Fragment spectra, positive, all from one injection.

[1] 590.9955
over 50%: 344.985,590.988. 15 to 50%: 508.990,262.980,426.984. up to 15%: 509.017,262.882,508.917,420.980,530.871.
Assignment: Reads as inorganic or metal-containing ion. Observed at 0.4 min.

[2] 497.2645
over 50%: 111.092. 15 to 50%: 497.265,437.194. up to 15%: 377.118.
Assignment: Fragments with one fitting formula: 111.092 C6H11N2+. Formula candidates: C28H37N2O6+ (score 0.21, explains 80%). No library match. Observed at 0.6 min.

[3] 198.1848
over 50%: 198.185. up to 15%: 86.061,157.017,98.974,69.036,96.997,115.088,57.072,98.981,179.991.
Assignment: C12H24NO+; most likely C12H23NO as [M+H]+. No structure assigned. Observed at 0.9 min.

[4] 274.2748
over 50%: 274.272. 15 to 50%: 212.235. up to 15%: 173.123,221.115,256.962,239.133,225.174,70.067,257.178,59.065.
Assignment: Best ion formula, uncertain: C16H36NO2+. This scan alone may not settle the call. Observed at 1.0 min.

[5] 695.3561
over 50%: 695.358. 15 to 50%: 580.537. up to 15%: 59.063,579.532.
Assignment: Best ion formula, uncertain: C35H57N2O8P2+. This ion alone may not settle the call. Observed at 2.7 min.

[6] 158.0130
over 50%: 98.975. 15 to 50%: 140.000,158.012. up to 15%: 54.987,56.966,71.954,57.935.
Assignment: Reads as inorganic or metal-containing ion. Observed at 2.8 min.

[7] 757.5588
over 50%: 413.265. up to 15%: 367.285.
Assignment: Formula candidates: C44H78NaO8+ (score 0.18, explains 86%). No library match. Observed at 3.3 min.

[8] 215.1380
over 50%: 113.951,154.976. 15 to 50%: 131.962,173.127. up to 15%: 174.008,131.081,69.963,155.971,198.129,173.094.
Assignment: Precursor loses C2H2O to 173.127. Fragments with one fitting formula: 131.081 C5H11N2O2+. No confident formula. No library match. Observed at 4.6 min.

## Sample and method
Species: Mus musculus
Material: lipid standards
Strain: C57BL/6
Run type: standard
Study: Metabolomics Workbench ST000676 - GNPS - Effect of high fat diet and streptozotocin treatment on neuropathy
